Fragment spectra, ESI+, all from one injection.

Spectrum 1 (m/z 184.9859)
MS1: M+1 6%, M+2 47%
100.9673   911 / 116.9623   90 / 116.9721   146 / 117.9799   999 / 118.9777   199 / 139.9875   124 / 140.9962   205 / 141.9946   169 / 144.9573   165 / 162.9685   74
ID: Likely inorganic or metal-containing ion. Confidence 0.80. Retention time: 332 s. Collision energy 30.

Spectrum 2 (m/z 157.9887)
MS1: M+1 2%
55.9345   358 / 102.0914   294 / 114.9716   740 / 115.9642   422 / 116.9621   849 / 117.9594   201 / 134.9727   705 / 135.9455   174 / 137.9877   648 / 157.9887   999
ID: Likely inorganic or metal-containing ion. Confidence 0.80. Retention time: 330 s. Collision energy 30.

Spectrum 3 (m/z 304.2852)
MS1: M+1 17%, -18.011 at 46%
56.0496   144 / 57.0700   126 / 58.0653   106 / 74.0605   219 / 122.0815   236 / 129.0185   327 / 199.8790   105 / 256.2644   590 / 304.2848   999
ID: Ion formula probably C17H38NO3+. Confidence 0.80. Retention time: 329 s. Collision energy 30.
Fragment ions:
- 56.0496: C3H6N+
- 57.0700: C4H9+
- 58.0653: C3H8N+
- 74.0605: C3H8NO+
- 122.0815: C4H12NO3+
- 256.2644: C16H34NO+ (CH4O2 lost)
- 304.2848: precursor
Structure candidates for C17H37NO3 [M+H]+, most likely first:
- 32% N,N-bis(2-hydroxyethyl)tridecan-1-amine oxide, CCCCCCCCCCCCC[N+]([O-])(CCO)CCO
- 68% something else

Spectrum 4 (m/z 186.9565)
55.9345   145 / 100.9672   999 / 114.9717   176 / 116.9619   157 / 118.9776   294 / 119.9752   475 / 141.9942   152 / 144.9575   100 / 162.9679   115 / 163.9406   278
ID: Likely inorganic or metal-containing ion. Confidence 0.80. Retention time: 329 s. Collision energy 30.

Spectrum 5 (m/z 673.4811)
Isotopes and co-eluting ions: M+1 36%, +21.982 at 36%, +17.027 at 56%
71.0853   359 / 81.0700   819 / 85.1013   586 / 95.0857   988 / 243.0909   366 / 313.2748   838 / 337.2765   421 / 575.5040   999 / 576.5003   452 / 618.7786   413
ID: Likely formula C37H69O8P ([M+H]+, ion C37H70O8P+). Class: Glycerophospholipids. Confidence 0.91. Retention time: 330 s. Collision energy 30.
Fragment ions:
- 71.0853: C5H11+
- 81.0700: C6H9+
- 85.1013: C6H13+
- 95.0857: C7H11+
- 313.2748: C19H37O3+
- 575.5040: C37H67O4+ (H3PO4 lost)

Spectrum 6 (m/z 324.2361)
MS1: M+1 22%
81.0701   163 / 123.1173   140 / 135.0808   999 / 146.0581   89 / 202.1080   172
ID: Formula candidates: C19H34NOS+ (71% of fragment height). The first would be C19H33NOS as [M+H]+. Assuming C19H34NOS+: fragment formulas: 135.0808 C9H11O+, 123.1173 C9H15+, 81.0701 C6H9+. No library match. Retention time: 331 s. Collision energy 30.

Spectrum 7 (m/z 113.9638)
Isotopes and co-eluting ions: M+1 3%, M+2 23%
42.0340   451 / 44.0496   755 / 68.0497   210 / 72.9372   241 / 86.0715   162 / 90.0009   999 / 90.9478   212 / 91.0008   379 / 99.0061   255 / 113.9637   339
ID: Formula: undetermined. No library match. Retention time: 329 s. Collision energy 30.

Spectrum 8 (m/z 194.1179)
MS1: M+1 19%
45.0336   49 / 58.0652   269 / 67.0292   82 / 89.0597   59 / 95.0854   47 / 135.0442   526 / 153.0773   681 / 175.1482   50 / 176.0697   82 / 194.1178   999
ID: Likely formula C11H16NO2 ([M]+, ion C11H16NO2+). Retention time: 331 s. Collision energy 30.

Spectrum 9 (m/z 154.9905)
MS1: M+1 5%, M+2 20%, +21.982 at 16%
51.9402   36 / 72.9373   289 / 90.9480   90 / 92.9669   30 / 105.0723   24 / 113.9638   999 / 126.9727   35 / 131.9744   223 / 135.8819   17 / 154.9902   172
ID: Likely inorganic or metal-containing ion. Confidence 0.80. Retention time: 329 s. Collision energy 30.

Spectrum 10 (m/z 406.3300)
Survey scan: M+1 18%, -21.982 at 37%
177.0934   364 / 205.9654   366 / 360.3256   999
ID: Ion formula probably C23H45NNaO3+. Retention time: 330 s. Collision energy 30.

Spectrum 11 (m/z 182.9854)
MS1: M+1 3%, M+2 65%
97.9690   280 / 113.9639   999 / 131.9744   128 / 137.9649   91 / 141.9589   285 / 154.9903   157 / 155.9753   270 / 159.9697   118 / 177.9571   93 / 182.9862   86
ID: Likely inorganic or metal-containing ion. Confidence 0.80. Retention time: 332 s. Collision energy 30.

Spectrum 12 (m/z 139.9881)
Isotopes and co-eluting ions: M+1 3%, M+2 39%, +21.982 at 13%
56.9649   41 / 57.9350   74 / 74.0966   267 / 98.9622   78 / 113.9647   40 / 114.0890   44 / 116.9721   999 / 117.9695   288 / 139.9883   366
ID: Likely inorganic or metal-containing ion. Confidence 0.80. Retention time: 331 s. Collision energy 30.

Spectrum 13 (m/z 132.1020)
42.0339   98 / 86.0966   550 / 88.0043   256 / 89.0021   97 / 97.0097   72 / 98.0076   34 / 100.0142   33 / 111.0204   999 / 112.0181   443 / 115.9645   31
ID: Ion formula C6H14NO2+; adduct and structure open. Some main peaks are unassigned, so the spectrum may be mixed. The spectrum may be mixed. Retention time: 329 s. Collision energy 30.

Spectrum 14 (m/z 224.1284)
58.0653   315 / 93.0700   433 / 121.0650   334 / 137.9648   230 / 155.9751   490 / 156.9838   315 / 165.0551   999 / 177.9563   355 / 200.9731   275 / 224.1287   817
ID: Ion formula C12H18NO3+; adduct and structure open. A better scan would help confirm this. Confidence 0.98. The spectrum may be mixed. Retention time: 331 s. Collision energy 30.
Fragment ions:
- 58.0653: C3H8N+
- 93.0700: C7H9+
- 121.0650: C8H9O+
- 165.0551: C9H9O3+ (C3H9N lost)
- 224.1287: precursor

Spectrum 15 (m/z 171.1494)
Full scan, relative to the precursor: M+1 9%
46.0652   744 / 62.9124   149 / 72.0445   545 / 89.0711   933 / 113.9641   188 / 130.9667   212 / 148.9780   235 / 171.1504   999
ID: [M+H]+ of C9H18N2O, probably 3-Cyclohexyl-1,1-dimethylurea, CN(C)C(=O)NC1CCCCC1. Class: Organic carbonic acids and derivatives. Confidence 0.86. Retention time: 330 s. Collision energy 30.
Fragment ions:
- 46.0652: C2H8N+
- 72.0445: C3H6NO+ (C6H13N lost)
- 89.0711: C3H9N2O+ (C6H10 lost)
- 171.1504: precursor
Structure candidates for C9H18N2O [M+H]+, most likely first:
- 86% 3-Cyclohexyl-1,1-dimethylurea, CN(C)C(=O)NC1CCCCC1
- 14% something else

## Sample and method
Mass spectrometer: Thermo Orbitrap Exploris 120
Strain: isolate B61
Treatment: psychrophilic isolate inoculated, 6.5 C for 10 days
Group: psychrophile
Method: positive ion mode
Material: sterilized milk culture
Sample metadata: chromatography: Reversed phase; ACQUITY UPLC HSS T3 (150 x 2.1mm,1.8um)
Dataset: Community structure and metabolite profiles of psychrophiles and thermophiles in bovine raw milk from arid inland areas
